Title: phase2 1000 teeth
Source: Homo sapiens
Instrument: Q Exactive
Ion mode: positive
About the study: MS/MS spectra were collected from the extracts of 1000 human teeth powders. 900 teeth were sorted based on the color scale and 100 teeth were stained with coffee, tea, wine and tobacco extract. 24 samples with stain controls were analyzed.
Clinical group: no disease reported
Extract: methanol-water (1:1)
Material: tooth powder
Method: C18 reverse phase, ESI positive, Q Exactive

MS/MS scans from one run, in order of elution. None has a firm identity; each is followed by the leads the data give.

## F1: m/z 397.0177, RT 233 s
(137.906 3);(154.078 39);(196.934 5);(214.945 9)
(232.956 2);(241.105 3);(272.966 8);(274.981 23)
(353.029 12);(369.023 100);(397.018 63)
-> Losses from the precursor: CO to 369.023, CO2 to 353.029. Ranked ion formulas (unconfirmed): C19H14BrN2O3+, score 0.14.

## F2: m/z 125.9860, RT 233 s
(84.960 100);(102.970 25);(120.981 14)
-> Likely calcium adduct ion: CaC3H4NO2+. Confidence 0.65.

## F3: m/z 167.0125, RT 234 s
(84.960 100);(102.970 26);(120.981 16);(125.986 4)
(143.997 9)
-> Reads as inorganic or metal-containing ion. Confidence 0.80.

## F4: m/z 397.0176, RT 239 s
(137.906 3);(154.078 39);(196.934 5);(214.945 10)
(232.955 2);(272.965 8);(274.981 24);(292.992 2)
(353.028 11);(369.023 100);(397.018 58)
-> Losses from the precursor: CO to 369.023, CO2 to 353.028. Ranked ion formulas (unconfirmed): C19H14BrN2O3+, score 0.12.

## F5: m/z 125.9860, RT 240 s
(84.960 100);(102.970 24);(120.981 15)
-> Likely calcium adduct ion: CaC3H4NO2+. Confidence 0.65.

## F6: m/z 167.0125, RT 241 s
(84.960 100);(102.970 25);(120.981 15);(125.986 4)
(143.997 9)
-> Reads as inorganic or metal-containing ion. Confidence 0.80.

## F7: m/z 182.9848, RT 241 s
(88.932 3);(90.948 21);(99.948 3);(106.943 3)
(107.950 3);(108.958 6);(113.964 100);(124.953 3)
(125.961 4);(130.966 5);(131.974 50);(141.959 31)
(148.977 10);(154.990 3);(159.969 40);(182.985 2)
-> Likely iron adduct ion: FeC5H7N2O2+. Confidence 0.91.

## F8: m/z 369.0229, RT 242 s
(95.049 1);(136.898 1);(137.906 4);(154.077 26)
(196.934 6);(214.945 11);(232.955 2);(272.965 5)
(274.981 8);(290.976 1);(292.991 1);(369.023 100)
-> Reads as inorganic or metal-containing ion. Confidence 0.80.

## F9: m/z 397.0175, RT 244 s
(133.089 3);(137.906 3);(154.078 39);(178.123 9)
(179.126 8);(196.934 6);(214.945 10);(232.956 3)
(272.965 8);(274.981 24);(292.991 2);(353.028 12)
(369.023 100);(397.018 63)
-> Losses from the precursor: CO to 369.023, CO2 to 353.028.

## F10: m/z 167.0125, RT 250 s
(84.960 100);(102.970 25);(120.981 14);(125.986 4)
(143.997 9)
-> Reads as inorganic or metal-containing ion. Confidence 0.80.

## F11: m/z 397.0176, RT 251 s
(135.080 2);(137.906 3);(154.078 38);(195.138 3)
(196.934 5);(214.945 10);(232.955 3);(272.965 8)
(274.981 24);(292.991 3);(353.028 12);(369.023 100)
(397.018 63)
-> Losses from the precursor: CO to 369.023, CO2 to 353.028. Ranked ion formulas (unconfirmed): C19H14BrN2O3+, score 0.15.

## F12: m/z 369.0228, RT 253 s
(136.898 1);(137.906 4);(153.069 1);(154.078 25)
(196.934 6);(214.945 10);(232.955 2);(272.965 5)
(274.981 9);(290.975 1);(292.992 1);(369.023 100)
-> Reads as inorganic or metal-containing ion. Confidence 0.80.

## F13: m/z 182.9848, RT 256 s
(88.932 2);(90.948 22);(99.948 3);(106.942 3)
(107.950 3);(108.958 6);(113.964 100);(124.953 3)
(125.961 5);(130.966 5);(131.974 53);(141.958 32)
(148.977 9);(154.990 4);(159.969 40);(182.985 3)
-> Likely iron adduct ion: FeC5H7N2O2+. Confidence 0.91.

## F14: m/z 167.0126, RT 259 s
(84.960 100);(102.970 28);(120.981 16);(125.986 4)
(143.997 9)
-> Reads as inorganic or metal-containing ion. Confidence 0.80.

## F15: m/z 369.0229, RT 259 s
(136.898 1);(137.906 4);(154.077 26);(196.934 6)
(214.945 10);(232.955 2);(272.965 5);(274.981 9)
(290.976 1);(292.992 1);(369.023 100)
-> Reads as inorganic or metal-containing ion. Confidence 0.80.

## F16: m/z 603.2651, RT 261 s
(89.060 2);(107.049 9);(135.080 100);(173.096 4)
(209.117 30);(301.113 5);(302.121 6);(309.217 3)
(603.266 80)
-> Ranked ion formulas (unconfirmed): C28H43O14+, score 0.78. If right, neutral C28H42O14, [M+H]+.

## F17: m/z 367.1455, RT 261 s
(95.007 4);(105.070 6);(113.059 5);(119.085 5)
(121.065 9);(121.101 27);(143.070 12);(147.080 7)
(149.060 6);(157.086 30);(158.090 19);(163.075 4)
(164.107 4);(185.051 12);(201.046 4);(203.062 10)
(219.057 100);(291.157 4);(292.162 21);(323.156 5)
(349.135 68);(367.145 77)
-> Losses from the precursor: H2O to 349.135. Best ion formula, uncertain: C22H24O3P+. Confidence 0.61.

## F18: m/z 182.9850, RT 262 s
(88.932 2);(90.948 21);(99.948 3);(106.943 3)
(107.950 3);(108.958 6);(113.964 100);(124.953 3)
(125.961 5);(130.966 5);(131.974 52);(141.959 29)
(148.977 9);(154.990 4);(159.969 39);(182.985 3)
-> Likely iron adduct ion: FeC5H7N2O2+. Confidence 0.91.

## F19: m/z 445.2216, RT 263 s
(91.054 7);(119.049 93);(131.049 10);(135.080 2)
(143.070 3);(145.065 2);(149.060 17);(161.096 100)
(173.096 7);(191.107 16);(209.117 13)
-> C25H33O7+; most likely C25H32O7 as [M+H]+. No structure assigned. Class: Benzene and substituted derivatives. Confidence 0.79.
Candidates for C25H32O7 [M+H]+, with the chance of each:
- C=C(C)C(=O)OCC(O)COc1ccc(C(C)(C)c2ccc(OCC(O)CO)cc2)cc1 (in silico) (0.11)
- CC(C)(c1ccc(OCC(O)COCOCC2CO2)cc1)c1ccc(OCC2CO2)cc1 (0.07)
- C=CC(=O)OCC(O)COc1ccc(C(C)(C)c2ccc(OCC(O)COC)cc2)cc1 (0.03)
- not listed (0.79)

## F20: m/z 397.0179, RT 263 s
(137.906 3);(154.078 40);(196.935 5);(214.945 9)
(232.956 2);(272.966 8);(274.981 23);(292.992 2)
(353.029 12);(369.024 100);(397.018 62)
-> Losses from the precursor: CO to 369.024, CO2 to 353.029. Ranked ion formulas (unconfirmed): C19H14BrN2O3+, score 0.12.

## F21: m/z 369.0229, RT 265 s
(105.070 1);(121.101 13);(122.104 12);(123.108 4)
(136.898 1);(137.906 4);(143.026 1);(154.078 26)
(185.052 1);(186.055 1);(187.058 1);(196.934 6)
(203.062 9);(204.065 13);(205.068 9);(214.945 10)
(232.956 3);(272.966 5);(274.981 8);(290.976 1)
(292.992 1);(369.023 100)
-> Reads as inorganic or metal-containing ion. A better scan would help confirm this. Confidence 0.76.

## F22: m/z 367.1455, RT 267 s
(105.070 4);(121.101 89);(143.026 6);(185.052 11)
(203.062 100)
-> Fragments with one fitting formula: 121.101 C9H13+. Ranked ion formulas (unconfirmed): C21H20FN2O3+, score 0.37.
